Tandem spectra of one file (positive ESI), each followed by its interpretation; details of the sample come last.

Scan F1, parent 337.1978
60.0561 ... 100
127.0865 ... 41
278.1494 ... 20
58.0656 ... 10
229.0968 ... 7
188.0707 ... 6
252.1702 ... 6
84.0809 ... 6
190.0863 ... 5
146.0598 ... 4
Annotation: By mass alone: 84.0809 C5H10N+, 58.0656 C3H8N+. Retention 1.1 min.

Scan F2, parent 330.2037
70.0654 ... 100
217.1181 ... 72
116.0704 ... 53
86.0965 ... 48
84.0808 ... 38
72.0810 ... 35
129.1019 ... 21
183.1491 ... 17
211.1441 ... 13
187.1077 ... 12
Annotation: Tentatively Ile-Pro-Thr, CCC(C)C(N)C(=O)N1CCCC1C(=O)NC(C(=O)O)C(C)O or a related isomer (C15H27N3O5, [M+H]+). Retention 1.1 min.
Peak formulas, by exact mass: 217.1181 C9H17N2O4+; 211.1441 C11H19N2O2+; 187.1077 C8H15N2O3+; 183.1491 C10H19N2O+; 129.1019 C6H13N2O+; 116.0704 C5H10NO2+; 86.0965 C5H12N+; 84.0808 C5H10N+; 72.0810 C4H10N+; 70.0654 C4H8N+
Ranked candidates for C15H27N3O5 [M+H]+: Ile-Pro-Thr, CCC(C)C(N)C(=O)N1CCCC1C(=O)NC(C(=O)O)C(C)O (0.58); Leu-Pro-Thr, CC(C)CC(N)C(=O)N1CCCC1C(=O)NC(C(=O)O)C(C)O (0.12); something else (0.30)

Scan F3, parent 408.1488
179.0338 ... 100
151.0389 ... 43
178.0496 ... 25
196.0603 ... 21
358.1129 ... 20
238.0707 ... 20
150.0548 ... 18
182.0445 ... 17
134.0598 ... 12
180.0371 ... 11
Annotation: Likely formula C16H25NO11 ([M+H]+, ion C16H26NO11+). Class: Organooxygen compounds. Retention 1.1 min.
Peak formulas, by exact mass: 358.1129 C15H20NO9+; 196.0603 C9H10NO4+; 182.0445 C8H8NO4+; 179.0338 C9H7O4+; 178.0496 C9H8NO3+; 151.0389 C8H7O3+; 150.0548 C8H8NO2+; 134.0598 C8H8NO+
Ranked candidates for C16H25NO11 [M+H]+: COC1(C(=O)O)CC(O)C(NC(C)=O)C(C(OC(C)=O)C(O)COC(C)=O)O1 (in silico) (0.08); COC1(C(=O)O)CC(OC(C)=O)C(NC(C)=O)C(C(O)C(O)COC(C)=O)O1 (0.04); something else (0.88)

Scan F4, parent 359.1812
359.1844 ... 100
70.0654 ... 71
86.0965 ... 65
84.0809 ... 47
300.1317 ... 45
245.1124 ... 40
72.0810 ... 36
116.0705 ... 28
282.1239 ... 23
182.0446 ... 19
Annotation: By mass alone: 116.0705 C5H10NO2+, 86.0965 C5H12N+, 84.0809 C5H10N+, 72.0810 C4H10N+, 70.0654 C4H8N+. Possible markers: 86.0965 (leucine or isoleucine immonium), 84.0809 (lysine or pipecolate immonium), 70.0654 (proline immonium). Formula candidates: C16H27N2O7+ (score 0.32, explains 89%). Retention 1.0 min.

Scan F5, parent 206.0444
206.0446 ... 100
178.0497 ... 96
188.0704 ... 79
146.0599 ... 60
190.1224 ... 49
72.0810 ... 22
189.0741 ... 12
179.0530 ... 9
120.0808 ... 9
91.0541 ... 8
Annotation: Likely formula C10H7NO4 ([M+H]+, ion C10H8NO4+). Retention 1.2 min.

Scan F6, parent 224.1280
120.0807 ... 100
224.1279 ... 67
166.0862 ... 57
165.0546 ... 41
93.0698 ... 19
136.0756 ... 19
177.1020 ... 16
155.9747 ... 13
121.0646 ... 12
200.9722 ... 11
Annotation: Ion formula C12H18NO3+; adduct and structure open. A better scan would help confirm this. Retention 1.0 min.
Peak formulas, by exact mass: 224.1279 C12H18NO3+ (precursor); 166.0862 C9H12NO2+; 165.0546 C9H9O3+; 136.0756 C8H10NO+; 121.0646 C8H9O+; 120.0807 C8H10N+; 93.0698 C7H9+

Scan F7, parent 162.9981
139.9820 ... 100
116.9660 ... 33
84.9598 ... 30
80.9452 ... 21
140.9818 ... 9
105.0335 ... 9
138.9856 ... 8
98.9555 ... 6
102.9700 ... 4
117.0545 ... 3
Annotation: Reads as inorganic or metal-containing ion. A better scan would help confirm this. Retention 1.1 min.

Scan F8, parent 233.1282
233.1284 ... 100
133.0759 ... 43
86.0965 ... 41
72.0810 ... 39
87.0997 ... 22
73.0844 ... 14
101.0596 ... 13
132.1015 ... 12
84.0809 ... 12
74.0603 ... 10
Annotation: Best ion formula, uncertain: C13H17N2O2+. Retention 1.0 min.
Peak formulas, by exact mass: 233.1284 C13H17N2O2+ (precursor); 133.0759 C8H9N2+; 101.0596 C5H9O2+; 86.0965 C5H12N+; 84.0809 C5H10N+; 74.0603 C3H8NO+; 72.0810 C4H10N+

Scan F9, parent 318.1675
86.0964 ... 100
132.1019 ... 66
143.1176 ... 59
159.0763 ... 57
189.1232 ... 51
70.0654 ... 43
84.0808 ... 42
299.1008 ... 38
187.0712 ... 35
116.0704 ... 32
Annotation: By mass alone: 159.0763 C6H11N2O3+, 116.0704 C5H10NO2+, 86.0964 C5H12N+, 84.0808 C5H10N+, 70.0654 C4H8N+. Possible markers: 86.0964 (leucine or isoleucine immonium), 84.0808 (lysine or pipecolate immonium), 70.0654 (proline immonium). Retention 1.0 min.

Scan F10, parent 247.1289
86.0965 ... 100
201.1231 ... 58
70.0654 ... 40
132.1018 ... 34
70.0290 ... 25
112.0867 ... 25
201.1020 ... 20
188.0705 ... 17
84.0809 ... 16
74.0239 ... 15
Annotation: Likely formula C10H18N2O5 ([M+H]+, ion C10H19N2O5+). Retention 1.0 min.
Peak formulas, by exact mass: 201.1231 C9H17N2O3+; 132.1018 C6H14NO2+; 86.0965 C5H12N+; 84.0809 C5H10N+; 74.0239 C2H4NO2+; 70.0654 C4H8N+; 70.0290 C3H4NO+
Ranked candidates for C10H18N2O5 [M+H]+: Asp-Ile, CCC(C)C(NC(=O)C(N)CC(=O)O)C(=O)O (0.30); aspartylleucine, CC(C)CC(NC(=O)C(N)CC(=O)O)C(=O)O (0.18); something else (0.52)

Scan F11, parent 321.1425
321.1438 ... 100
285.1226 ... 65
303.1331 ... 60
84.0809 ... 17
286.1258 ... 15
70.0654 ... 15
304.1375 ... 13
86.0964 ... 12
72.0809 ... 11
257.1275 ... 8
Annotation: Tentatively Cc1ncc(CO)c(Cc2nc(C)c(O)c(CO)c2CO)c1O or a related isomer (C16H20N2O5, [M+H]+). Retention 1.0 min.
Peak formulas, by exact mass: 321.1438 C16H21N2O5+ (precursor); 303.1331 C16H19N2O4+; 285.1226 C16H17N2O3+; 257.1275 C15H17N2O2+; 86.0964 C5H12N+; 84.0809 C5H10N+; 72.0809 C4H10N+; 70.0654 C4H8N+
Ranked candidates for C16H20N2O5 [M+H]+: Cc1ncc(CO)c(Cc2nc(C)c(O)c(CO)c2CO)c1O (0.33); CC1=C(O)C(=CO)C(CO)=CN1Cc1cnc(C)c(O)c1CO (0.13); Cc1ncc(CO)c(CO)c1Oc1c(C)ncc(CO)c1CO (0.08); Cc1ncc(Cc2nc(C)c(O)c(CO)c2CO)c(CO)c1O (0.04); Cc1ncc(COCc2c(CO)cnc(C)c2O)c(CO)c1O (0.03); something else (0.39)

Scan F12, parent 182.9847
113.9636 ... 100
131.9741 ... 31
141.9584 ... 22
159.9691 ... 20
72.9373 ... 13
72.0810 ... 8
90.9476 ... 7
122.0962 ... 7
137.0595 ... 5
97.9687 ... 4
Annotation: Reads as inorganic or metal-containing ion. Retention 1.2 min.

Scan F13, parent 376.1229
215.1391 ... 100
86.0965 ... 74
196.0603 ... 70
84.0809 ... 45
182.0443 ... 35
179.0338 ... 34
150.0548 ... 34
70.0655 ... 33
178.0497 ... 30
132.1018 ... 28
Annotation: Likely formula C15H21NO10 ([M+H]+, ion C15H22NO10+). Retention 1.0 min.
Peak formulas, by exact mass: 196.0603 C9H10NO4+; 182.0443 C8H8NO4+; 179.0338 C9H7O4+; 178.0497 C9H8NO3+; 150.0548 C8H8NO2+; 132.1018 C6H14NO2+; 86.0965 C5H12N+; 84.0809 C5H10N+; 70.0655 C4H8N+
Ranked candidates: CC(=O)NC1C(O)CC(O)(C(=O)O)OC1C(OC(C)=O)C(O)COC(C)=O as [M+H-H2O]+ (0.07); CC(=O)NC1C(OC(C)=O)CC2(O)OC1C(C(O)COC(C)=O)OC2=O as [M+H]+ (0.06); CC(=O)NC1C(O)C=C(C(=O)O)OC1C(OC(C)=O)C(O)COC(C)=O as [M+H]+ (in silico) (0.04); something else (0.83)

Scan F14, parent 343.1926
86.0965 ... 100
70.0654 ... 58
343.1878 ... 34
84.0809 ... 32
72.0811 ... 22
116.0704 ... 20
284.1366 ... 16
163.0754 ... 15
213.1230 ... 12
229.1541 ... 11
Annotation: By mass alone: 116.0704 C5H10NO2+, 86.0965 C5H12N+, 84.0809 C5H10N+, 72.0811 C4H10N+, 70.0654 C4H8N+. Possible markers: 86.0965 (leucine or isoleucine immonium), 84.0809 (lysine or pipecolate immonium), 70.0654 (proline immonium). Retention 1.1 min.

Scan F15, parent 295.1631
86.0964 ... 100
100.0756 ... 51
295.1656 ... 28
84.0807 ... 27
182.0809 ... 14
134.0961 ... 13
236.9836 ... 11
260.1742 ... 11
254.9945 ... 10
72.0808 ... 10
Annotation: Likely formula C15H22N2O4 ([M+H]+, ion C15H23N2O4+). Retention 1.3 min.
Peak formulas, by exact mass: 295.1656 C15H23N2O4+ (precursor); 182.0809 C9H12NO3+; 134.0961 C9H12N+; 100.0756 C5H10NO+; 86.0964 C5H12N+; 84.0807 C5H10N+; 72.0808 C4H10N+
Ranked candidates for C15H22N2O4 [M+H]+: 2-(6-aminohexanoylamino)-3-(4-hydroxyphenyl)propanoic acid, NCCCCCC(=O)NC(Cc1ccc(O)cc1)C(=O)O (0.06); H-Leu-Tyr-OH, CC(C)CC(N)C(=O)NC(Cc1ccc(O)cc1)C(=O)O (0.04); something else (0.90)

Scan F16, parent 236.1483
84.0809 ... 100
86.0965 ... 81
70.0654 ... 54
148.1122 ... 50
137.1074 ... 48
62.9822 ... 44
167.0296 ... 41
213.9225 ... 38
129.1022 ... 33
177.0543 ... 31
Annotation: Best ion formula, uncertain: C10H22NO5+. Another ion of the same compound would help confirm this. Retention 1.3 min.

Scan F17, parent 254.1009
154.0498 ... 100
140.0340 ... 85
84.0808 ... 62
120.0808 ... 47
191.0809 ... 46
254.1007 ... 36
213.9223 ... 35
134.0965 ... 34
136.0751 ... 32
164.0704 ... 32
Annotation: Best ion formula, uncertain: C12H16NO5+. Retention 1.1 min.
Peak formulas, by exact mass: 254.1007 C12H16NO5+ (precursor); 164.0704 C9H10NO2+; 154.0498 C7H8NO3+; 140.0340 C6H6NO3+; 136.0751 C8H10NO+; 134.0965 C9H12N+; 120.0808 C8H10N+; 84.0808 C5H10N+

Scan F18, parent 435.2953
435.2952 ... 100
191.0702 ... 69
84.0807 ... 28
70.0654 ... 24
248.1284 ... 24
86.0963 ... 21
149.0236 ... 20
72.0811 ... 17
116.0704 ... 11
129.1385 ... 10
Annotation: Best ion formula, uncertain: C23H39N4O4+. A better scan would help confirm this. Retention 1.2 min.
Peak formulas, by exact mass: 435.2952 C23H39N4O4+ (precursor); 248.1284 C14H18NO3+; 191.0702 C11H11O3+; 149.0236 C8H5O3+; 129.1385 C7H17N2+; 116.0704 C5H10NO2+; 86.0963 C5H12N+; 84.0807 C5H10N+; 72.0811 C4H10N+; 70.0654 C4H8N+

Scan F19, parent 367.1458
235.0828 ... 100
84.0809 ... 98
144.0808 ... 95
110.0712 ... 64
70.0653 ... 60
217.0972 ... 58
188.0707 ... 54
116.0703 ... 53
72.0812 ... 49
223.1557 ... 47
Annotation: By mass alone: 144.0808 C10H10N+, 116.0703 C5H10NO2+, 84.0809 C5H10N+, 72.0812 C4H10N+, 70.0653 C4H8N+. Possible markers: 84.0809 (lysine or pipecolate immonium), 70.0653 (proline immonium). Retention 1.1 min.

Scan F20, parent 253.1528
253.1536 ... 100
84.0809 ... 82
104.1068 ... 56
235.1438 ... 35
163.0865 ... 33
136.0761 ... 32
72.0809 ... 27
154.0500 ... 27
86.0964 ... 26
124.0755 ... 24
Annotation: Likely formula C11H22N2O3 ([M+Na]+, ion C11H22N2NaO3+). A better scan would help confirm this. Retention 1.3 min.
Peak formulas, by exact mass: 253.1536 C11H22N2NaO3+ (precursor); 136.0761 C8H10NO+; 124.0755 C7H10NO+; 104.1068 C5H14NO+; 86.0964 C5H12N+; 84.0809 C5H10N+; 72.0809 C4H10N+

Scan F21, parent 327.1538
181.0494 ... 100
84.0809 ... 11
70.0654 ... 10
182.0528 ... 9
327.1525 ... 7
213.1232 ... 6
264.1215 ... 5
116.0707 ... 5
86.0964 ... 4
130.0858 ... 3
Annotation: Likely formula C15H22N2O6 ([M+H]+, ion C15H23N2O6+). Retention 1.2 min.
Peak formulas, by exact mass: 327.1525 C15H23N2O6+ (precursor); 264.1215 C14H18NO4+; 213.1232 C10H17N2O3+; 181.0494 C9H9O4+; 116.0707 C5H10NO2+; 86.0964 C5H12N+; 84.0809 C5H10N+; 70.0654 C4H8N+

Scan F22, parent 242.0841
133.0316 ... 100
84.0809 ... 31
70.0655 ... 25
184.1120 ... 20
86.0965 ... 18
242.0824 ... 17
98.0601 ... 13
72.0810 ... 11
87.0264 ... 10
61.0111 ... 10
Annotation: Formula candidates: C11H16NO3S+ (score 0.58, explains 84%). The first would be C11H15NO3S as [M+H]+. Under C11H16NO3S+: assigned ions: 133.0316 C5H9O2S+, 98.0601 C5H8NO+, 87.0264 C4H7S+, 86.0965 C5H12N+, 84.0809 C5H10N+, 72.0810 C4H10N+, 70.0655 C4H8N+, 61.0111 C2H5S+. Retention 1.0 min.

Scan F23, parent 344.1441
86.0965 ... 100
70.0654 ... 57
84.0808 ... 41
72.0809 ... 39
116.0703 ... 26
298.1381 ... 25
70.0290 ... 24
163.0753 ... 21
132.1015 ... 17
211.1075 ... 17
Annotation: Precursor loses CH2O2 to 298.1381. Formula candidates: C14H22N3O7+ (score 0.77, explains 97%). The first would be C14H21N3O7 as [M+H]+. Under C14H22N3O7+: fragment formulas: 298.1381 C13H20N3O5+, 211.1075 C10H15N2O3+, 163.0753 C10H11O2+, 132.1015 C6H14NO2+, 116.0703 C5H10NO2+, 86.0965 C5H12N+, 84.0808 C5H10N+, 72.0809 C4H10N+, 70.0654 C4H8N+, 70.0290 C3H4NO+. Retention 1.2 min.

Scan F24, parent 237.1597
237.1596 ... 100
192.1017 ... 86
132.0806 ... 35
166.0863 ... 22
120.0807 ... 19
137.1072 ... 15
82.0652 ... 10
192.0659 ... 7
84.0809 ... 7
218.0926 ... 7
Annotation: Ion formula C13H21N2O2+; adduct and structure open. A better scan would help confirm this. Retention 1.1 min.
Peak formulas, by exact mass: 237.1596 C13H21N2O2+ (precursor); 192.1017 C11H14NO2+; 166.0863 C9H12NO2+; 137.1072 C8H13N2+; 132.0806 C9H10N+; 120.0807 C8H10N+; 84.0809 C5H10N+; 82.0652 C5H8N+
Ranked candidates for C13H20N2O2 [M+H]+: N-(4-aminobutyl)-3-(2-hydroxyphenyl)propanamide, NCCCCNC(=O)CCc1ccccc1O (0.13); N-(4-aminobutyl)-3-(4-hydroxyphenyl)propanimidic acid, NCCCCNC(=O)CCc1ccc(O)cc1 (0.04); NCCCCNC(=O)C(O)Cc1ccccc1 (in silico) (0.03); something else (0.80)

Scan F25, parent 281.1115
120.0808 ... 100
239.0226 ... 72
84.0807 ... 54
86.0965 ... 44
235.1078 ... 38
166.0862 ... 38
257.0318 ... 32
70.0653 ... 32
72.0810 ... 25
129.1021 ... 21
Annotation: [M+H]+ of C13H16N2O5; probably Asp-Phe, NC(CC(=O)O)C(=O)NC(Cc1ccccc1)C(=O)O or a near isomer. Retention 1.3 min.
Peak formulas, by exact mass: 235.1078 C12H15N2O3+; 166.0862 C9H12NO2+; 129.1021 C6H13N2O+; 120.0808 C8H10N+; 86.0965 C5H12N+; 84.0807 C5H10N+; 72.0810 C4H10N+; 70.0653 C4H8N+
Ranked candidates for C13H16N2O5 [M+H]+: Asp-Phe, NC(CC(=O)O)C(=O)NC(Cc1ccccc1)C(=O)O (0.46); beta-aspartyl-phenylalanine, NC(CC(=O)NC(Cc1ccccc1)C(=O)O)C(=O)O (0.08); something else (0.46)

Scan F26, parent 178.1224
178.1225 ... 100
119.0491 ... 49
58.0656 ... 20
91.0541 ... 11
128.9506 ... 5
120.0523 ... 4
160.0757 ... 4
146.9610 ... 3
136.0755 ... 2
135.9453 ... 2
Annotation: Likely trimethyl(phenacyl)azanium, C[N+](C)(C)CC(=O)c1ccccc1 (C11H16NO, [M]+). Retention 1.3 min.
Peak formulas, by exact mass: 178.1225 C11H16NO+ (precursor); 136.0755 C8H10NO+; 119.0491 C8H7O+ (piece *CC(=O)c1ccccc1); 91.0541 C7H7+; 58.0656 C3H8N+ dimethyliminium
Ranked candidates for C11H16NO [M]+: trimethyl(phenacyl)azanium, C[N+](C)(C)CC(=O)c1ccccc1 (0.75); something else (0.25)

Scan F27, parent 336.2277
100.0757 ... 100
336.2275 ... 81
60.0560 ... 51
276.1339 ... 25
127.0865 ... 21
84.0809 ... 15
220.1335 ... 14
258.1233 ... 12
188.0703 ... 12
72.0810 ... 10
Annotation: Likely formula C18H29N3O3 ([M+H]+, ion C18H30N3O3+). A better scan would help confirm this. Retention 1.3 min.
Peak formulas, by exact mass: 336.2275 C18H30N3O3+ (precursor); 220.1335 C13H18NO2+; 127.0865 C6H11N2O+; 100.0757 C5H10NO+; 84.0809 C5H10N+; 72.0810 C4H10N+
Ranked candidates for C18H29N3O3 [M+H]+: CC(=O)NCCCCNCCCNC(=O)CCc1ccc(O)cc1 (in silico) (0.18); something else (0.82)

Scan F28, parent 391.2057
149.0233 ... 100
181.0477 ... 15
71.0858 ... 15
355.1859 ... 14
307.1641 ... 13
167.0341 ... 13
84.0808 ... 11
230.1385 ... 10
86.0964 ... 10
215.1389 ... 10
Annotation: Best ion formula, uncertain: C17H31N2O8+. Retention 1.3 min.
Peak formulas, by exact mass: 355.1859 C17H27N2O6+; 307.1641 C16H23N2O4+; 230.1385 C11H20NO4+; 215.1389 C10H19N2O3+; 167.0341 C8H7O4+; 149.0233 C8H5O3+; 86.0964 C5H12N+; 84.0808 C5H10N+; 71.0858 C5H11+

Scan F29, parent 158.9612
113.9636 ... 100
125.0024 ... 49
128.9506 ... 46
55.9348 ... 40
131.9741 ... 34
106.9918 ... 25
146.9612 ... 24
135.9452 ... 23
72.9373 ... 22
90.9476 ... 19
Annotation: Reads as inorganic or metal-containing ion. Retention 1.2 min.

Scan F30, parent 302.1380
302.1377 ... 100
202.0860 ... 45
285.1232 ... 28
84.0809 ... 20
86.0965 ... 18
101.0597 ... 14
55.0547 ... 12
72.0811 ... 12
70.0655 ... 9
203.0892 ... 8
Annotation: Best ion formula, uncertain: C17H20NO4+. This spectrum alone may not be enough to confirm it. Retention 1.2 min.
Peak formulas, by exact mass: 302.1377 C17H20NO4+ (precursor); 202.0860 C12H12NO2+; 101.0597 C5H9O2+; 86.0965 C5H12N+; 84.0809 C5H10N+; 72.0811 C4H10N+; 70.0655 C4H8N+; 55.0547 C4H7+

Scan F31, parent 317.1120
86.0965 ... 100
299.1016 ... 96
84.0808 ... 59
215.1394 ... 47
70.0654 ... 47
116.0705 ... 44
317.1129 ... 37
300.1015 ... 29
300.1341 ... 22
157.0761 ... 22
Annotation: Precursor loses H2O to 299.1016. Formula candidates: C16H17N2O5+ (score 0.70, explains 84%). The first would be C16H16N2O5 as [M+H]+. Under C16H17N2O5+: main product ions: 299.1016 C16H15N2O4+, 157.0761 C10H9N2+, 116.0705 C5H10NO2+, 84.0808 C5H10N+, 70.0654 C4H8N+. Retention 1.3 min.

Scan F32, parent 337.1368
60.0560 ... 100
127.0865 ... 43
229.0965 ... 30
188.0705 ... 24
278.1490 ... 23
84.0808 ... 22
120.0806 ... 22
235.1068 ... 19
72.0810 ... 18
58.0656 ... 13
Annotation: By mass alone: 120.0806 C8H10N+, 84.0808 C5H10N+, 72.0810 C4H10N+, 58.0656 C3H8N+. Possible markers: 120.0806 (phenylalanine immonium), 84.0808 (lysine or pipecolate immonium). Retention 1.2 min.

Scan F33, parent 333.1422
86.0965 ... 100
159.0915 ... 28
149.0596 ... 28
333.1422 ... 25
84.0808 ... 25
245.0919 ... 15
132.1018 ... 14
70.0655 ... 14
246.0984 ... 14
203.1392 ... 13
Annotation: Likely formula C15H22N2O5 ([M+Na]+, ion C15H22N2NaO5+). Class: Carboxylic acids and derivatives. Another ion of the same compound would help confirm this. Retention 1.1 min.
Peak formulas, by exact mass: 333.1422 C15H22N2NaO5+ (precursor); 245.0919 C13H13N2O3+; 203.1392 C9H19N2O3+; 159.0915 C10H11N2+; 149.0596 C9H9O2+; 132.1018 C6H14NO2+; 86.0965 C5H12N+; 84.0808 C5H10N+; 70.0655 C4H8N+

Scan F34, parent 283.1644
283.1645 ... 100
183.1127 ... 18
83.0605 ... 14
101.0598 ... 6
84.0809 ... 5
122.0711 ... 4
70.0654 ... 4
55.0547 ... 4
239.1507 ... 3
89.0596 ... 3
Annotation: Best ion formula, uncertain: C14H23N2O4+. Another ion of the same compound would help confirm this. Retention 1.1 min.
Peak formulas, by exact mass: 283.1645 C14H23N2O4+ (precursor); 239.1507 C13H21NO3+•; 183.1127 C9H15N2O2+; 101.0598 C5H9O2+; 84.0809 C5H10N+; 83.0605 C4H7N2+; 70.0654 C4H8N+; 55.0547 C4H7+

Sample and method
Organism or sample type: Mus musculus
Instrument: Q Exactive
Material: feces
Method: C18 UHPLC, Q Exactive, positive mode
Strain: C57BL/6N
Data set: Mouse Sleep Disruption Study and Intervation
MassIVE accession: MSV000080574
